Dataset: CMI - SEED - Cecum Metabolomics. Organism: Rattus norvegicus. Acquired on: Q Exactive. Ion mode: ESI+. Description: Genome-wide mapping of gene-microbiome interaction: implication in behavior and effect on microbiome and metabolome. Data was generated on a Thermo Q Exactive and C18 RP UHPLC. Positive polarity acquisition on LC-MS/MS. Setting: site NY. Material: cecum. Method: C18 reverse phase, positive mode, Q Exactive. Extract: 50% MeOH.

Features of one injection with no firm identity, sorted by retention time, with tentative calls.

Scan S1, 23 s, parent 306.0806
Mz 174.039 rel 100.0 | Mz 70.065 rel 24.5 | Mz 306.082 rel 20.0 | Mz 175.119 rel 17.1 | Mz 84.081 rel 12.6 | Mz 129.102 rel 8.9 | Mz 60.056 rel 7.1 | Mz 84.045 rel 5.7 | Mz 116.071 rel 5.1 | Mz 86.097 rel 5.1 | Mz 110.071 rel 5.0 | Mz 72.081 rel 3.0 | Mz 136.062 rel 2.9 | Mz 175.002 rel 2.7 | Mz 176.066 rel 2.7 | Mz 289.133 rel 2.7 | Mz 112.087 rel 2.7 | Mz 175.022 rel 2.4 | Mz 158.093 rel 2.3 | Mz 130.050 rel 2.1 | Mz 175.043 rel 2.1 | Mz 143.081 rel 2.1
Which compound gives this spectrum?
Ion C10H13N5NaO5+, likely [M+Na]+ of C10H13N5O5; structure open. This scan alone may not settle the call.
Assigned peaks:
70.065 C4H8N+
84.045 C4H6NO+
84.081 C5H10N+
110.071 C5H8N3+ (C5H5N2NaO5 lost)
116.071 C5H10NO2+ (C5H3N4NaO3 lost)
174.039 C5H5N5NaO+ (C5H8O4 lost)
306.082 C10H13N5NaO5+ (precursor)
Structure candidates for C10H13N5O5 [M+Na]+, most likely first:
Guanosine, Nc1nc2c(ncn2C2OC(CO)C(O)C2O)c(=O)[nH]1 (19%)
O=c1[nH]c(NC2OCC(O)C(O)C2O)nc2nc[nH]c12 (6%)
something else (75%)

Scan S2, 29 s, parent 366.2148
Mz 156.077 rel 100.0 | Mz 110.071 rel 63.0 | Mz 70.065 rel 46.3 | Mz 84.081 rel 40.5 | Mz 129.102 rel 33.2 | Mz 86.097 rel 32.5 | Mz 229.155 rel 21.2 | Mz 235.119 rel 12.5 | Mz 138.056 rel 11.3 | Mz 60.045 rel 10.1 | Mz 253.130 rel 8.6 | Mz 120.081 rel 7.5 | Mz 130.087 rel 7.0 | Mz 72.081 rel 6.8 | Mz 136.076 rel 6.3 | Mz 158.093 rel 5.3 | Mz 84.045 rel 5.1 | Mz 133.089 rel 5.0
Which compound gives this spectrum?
[M+H]+ of C17H27N5O4; a weak lead is CC(C)CC(N)C(=O)N1CCCC1C(=O)NC(Cc1cnc[nH]1)C(=O)O or something close to it.
Assigned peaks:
60.045 C2H6NO+
70.065 C4H8N+
72.081 C4H10N+
84.045 C4H6NO+
84.081 C5H10N+
86.097 C5H12N+
110.071 C5H8N3+
120.081 C8H10N+
129.102 C6H13N2O+
130.087 C6H12NO2+
136.076 C8H10NO+
138.056 C7H8NO2+
156.077 C6H10N3O2+
158.093 C6H12N3O2+
229.155 C11H21N2O3+ (C6H7N3O lost)
235.119 C11H15N4O2+ (C6H13NO2 lost)
253.130 C11H17N4O3+ (C6H11NO lost)
Structure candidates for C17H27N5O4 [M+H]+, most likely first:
CC(C)CC(N)C(=O)N1CCCC1C(=O)NC(Cc1cnc[nH]1)C(=O)O (29%)
CCC(C)C(N)C(=O)N1CCCC1C(=O)NC(Cc1cnc[nH]1)C(=O)O (6%)
something else (65%)

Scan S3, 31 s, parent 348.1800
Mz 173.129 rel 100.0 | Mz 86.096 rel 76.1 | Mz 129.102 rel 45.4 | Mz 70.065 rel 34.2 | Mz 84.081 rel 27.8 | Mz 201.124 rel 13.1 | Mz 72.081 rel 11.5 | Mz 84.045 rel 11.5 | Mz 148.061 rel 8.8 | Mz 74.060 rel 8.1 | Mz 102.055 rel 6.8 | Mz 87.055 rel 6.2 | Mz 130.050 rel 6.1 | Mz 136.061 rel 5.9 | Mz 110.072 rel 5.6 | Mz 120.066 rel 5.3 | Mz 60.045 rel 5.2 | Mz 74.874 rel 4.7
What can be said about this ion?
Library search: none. No formula scored well. Fragments with one fitting formula: 173.129 C8H17N2O2+, 130.050 C5H8NO3+, 129.102 C6H13N2O+, 102.055 C4H8NO2+, 87.055 C3H7N2O+, 86.096 C5H12N+, 84.081 C5H10N+, 84.045 C4H6NO+, 74.060 C3H8NO+, 72.081 C4H10N+, 70.065 C4H8N+, 60.045 C2H6NO+.

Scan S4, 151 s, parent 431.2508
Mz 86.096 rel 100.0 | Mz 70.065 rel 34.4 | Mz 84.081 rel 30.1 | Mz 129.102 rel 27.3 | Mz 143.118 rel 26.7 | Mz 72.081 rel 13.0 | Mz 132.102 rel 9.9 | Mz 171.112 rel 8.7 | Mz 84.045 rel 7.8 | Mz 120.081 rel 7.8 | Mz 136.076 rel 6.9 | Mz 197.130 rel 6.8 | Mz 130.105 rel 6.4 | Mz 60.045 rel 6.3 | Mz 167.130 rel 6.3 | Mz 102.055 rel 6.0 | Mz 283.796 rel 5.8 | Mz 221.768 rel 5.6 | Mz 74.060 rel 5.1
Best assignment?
[M+H]+ of C19H34N4O7; a weak lead is CCC(C)C(N)C(=O)NC(C)C(=O)NC(C(=O)NC(CCC(=O)O)C(=O)O)C(C)C or something close to it.
Assigned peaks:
60.045 C2H6NO+
70.065 C4H8N+
72.081 C4H10N+
74.060 C3H8NO+
84.045 C4H6NO+
84.081 C5H10N+
86.096 C5H12N+
102.055 C4H8NO2+
120.081 C8H10N+
129.102 C6H13N2O+
132.102 C6H14NO2+
136.076 C8H10NO+
143.118 C7H15N2O+
167.130 C8H15N4+
171.112 C8H15N2O2+

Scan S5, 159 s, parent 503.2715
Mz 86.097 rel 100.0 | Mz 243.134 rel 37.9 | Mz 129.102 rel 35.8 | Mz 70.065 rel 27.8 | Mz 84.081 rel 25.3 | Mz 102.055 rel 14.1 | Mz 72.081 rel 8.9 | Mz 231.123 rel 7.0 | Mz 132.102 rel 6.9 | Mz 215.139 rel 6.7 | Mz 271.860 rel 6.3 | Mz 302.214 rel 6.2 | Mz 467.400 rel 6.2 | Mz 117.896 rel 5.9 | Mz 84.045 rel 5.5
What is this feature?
Ion C22H39N4O9+, likely [M+H]+ of C22H38N4O9; structure open.
Assigned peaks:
70.065 C4H8N+
72.081 C4H10N+
84.045 C4H6NO+
84.081 C5H10N+
86.097 C5H12N+
102.055 C4H8NO2+
129.102 C6H13N2O+
132.102 C6H14NO2+
215.139 C10H19N2O3+
243.134 C11H19N2O4+
Structure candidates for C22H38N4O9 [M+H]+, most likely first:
CC(C)CC(N)C(=O)NC(CCC(=O)O)C(=O)NC(CCC(=O)O)C(=O)NC(CC(C)C)C(=O)O (13%)
something else (87%)

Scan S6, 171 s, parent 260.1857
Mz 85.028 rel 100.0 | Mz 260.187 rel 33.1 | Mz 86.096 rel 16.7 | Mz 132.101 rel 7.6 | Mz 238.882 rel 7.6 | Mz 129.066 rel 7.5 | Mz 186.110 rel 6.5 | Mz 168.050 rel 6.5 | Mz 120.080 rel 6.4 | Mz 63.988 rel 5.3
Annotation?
Best ion formula, uncertain: C13H26NO4+.
Assigned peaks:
85.028 C4H5O2+ (C9H21NO2 lost)
86.096 C5H12N+ (C8H14O4 lost)
120.080 C8H10N+ (C5H16O4 lost)
132.101 C6H14NO2+ (C7H12O2 lost)
260.187 C13H26NO4+ (precursor)

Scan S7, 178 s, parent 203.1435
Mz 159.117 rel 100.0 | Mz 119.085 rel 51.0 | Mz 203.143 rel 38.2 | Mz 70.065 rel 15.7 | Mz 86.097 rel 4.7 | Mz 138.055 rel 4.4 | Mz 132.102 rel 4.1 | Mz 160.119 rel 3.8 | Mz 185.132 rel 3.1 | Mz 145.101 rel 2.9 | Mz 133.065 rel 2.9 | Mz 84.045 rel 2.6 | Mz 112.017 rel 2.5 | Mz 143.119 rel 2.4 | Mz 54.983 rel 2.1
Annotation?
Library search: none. No formula scored well. Fragments with one fitting formula: 159.117 C12H15+, 119.085 C9H11+.

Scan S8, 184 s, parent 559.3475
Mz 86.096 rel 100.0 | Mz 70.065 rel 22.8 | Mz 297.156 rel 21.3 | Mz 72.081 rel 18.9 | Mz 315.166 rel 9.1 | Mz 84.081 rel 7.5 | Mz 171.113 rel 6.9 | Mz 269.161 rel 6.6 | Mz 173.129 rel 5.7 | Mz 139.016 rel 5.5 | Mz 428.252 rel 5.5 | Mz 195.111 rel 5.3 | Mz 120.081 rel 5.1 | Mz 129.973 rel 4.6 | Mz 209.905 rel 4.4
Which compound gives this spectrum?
Ion C25H47N6O8+, likely [M+H]+ of C25H46N6O8; structure open.
Assigned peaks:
70.065 C4H8N+
72.081 C4H10N+
84.081 C5H10N+
86.096 C5H12N+
120.081 C8H10N+
171.113 C8H15N2O2+
173.129 C8H17N2O2+
315.166 C13H23N4O5+
428.252 C19H34N5O6+ (C6H13NO2 lost)

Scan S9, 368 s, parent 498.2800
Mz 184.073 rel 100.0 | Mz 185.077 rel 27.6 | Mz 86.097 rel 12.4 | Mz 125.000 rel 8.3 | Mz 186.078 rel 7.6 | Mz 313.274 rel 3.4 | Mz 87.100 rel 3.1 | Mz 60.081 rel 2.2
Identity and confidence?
Tentatively the lipid LPS 16:0 (C22H44NO9P, [M+H]+).
Assigned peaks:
86.097 C5H12N+
125.000 C2H6O4P+
184.073 C5H15NO4P+

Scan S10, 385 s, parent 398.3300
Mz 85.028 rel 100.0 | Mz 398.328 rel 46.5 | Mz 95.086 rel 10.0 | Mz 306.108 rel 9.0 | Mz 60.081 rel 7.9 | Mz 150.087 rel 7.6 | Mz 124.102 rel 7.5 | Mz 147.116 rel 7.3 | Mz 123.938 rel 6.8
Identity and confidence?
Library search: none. No formula scored well. Fragments with one fitting formula: 95.086 C7H11+, 85.028 C4H5O2+, 60.081 C3H10N+.

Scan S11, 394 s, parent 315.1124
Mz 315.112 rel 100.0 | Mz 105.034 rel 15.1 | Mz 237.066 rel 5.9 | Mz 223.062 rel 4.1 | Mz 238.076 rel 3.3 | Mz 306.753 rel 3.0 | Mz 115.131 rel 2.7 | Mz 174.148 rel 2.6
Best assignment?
Ion C20H15N2O2+, likely [M+H]+ of C20H14N2O2; structure open. This scan alone may not settle the call.
Assigned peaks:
105.034 C7H5O+
223.062 C14H9NO2+•
237.066 C14H9N2O2+ (C6H6 lost)
315.112 C20H15N2O2+ (precursor)

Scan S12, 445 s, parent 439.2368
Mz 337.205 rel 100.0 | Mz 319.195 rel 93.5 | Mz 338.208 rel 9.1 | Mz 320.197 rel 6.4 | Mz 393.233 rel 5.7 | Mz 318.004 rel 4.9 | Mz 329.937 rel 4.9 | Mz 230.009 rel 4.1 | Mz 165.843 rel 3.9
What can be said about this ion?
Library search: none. Candidate ion formulas, none certain: C20H41O6P2+, score 0.21; C21H35N4O4S+, score 0.20.

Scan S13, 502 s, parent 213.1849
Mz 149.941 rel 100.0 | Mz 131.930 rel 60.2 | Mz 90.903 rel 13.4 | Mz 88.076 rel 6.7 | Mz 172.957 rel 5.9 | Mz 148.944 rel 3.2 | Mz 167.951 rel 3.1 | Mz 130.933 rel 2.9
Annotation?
Reads as inorganic or metal-containing ion.

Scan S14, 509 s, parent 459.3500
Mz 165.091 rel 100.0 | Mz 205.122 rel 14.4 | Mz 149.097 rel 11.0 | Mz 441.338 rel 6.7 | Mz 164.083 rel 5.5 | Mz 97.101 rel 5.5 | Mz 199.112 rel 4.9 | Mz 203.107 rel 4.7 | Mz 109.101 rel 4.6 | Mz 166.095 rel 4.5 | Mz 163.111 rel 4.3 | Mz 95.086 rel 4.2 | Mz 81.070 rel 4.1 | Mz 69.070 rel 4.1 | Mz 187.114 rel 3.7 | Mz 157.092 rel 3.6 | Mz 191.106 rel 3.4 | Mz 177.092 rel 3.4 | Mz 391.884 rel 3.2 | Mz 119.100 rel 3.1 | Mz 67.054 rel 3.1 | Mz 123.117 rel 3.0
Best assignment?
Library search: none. Candidate ion formulas, none certain: C26H51O4S+, score 0.55. If right, neutral C26H50O4S, [M+H]+. Assuming C26H51O4S+: main product ions: 441.338 C26H49O3S+, 205.122 C13H17O2+, 165.091 C10H13O2+, 163.111 C11H15O+, 149.097 C10H13O+, 109.101 C8H13+, 97.101 C7H13+, 95.086 C7H11+, 81.070 C6H9+, 69.070 C5H9+.

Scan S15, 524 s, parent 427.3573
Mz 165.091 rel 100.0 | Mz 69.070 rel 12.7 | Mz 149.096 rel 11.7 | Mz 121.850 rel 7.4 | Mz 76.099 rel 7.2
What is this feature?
Ion C29H47O2+, likely [M+H]+ of C29H46O2; structure open. Likely class: Prenol lipids.
Assigned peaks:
69.070 C5H9+
149.096 C10H13O+
165.091 C10H13O2+
Structure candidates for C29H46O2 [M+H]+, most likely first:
CC(C)=CCCC(C)CCCC(C)=CCCC1(C)CCc2c(C)c(O)c(C)c(C)c2O1 (in silico) (9%)
CC(C)=CCCC(C)=CCCC(C)CCCC1(C)CCc2c(C)c(O)c(C)c(C)c2O1 (8%)
something else (83%)

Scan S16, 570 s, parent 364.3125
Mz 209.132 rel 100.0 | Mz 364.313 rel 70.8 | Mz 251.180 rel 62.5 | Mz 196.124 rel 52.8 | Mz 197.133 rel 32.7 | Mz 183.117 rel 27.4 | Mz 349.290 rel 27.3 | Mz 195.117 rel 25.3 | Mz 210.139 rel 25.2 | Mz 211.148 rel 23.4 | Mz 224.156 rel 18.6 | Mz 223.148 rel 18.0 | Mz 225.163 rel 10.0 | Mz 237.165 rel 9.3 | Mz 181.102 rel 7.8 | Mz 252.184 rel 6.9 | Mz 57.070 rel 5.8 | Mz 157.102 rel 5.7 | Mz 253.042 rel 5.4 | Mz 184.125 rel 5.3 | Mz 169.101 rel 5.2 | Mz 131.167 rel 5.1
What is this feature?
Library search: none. No formula scored well. Fragments with one fitting formula: 157.102 C12H13+, 57.070 C4H9+.
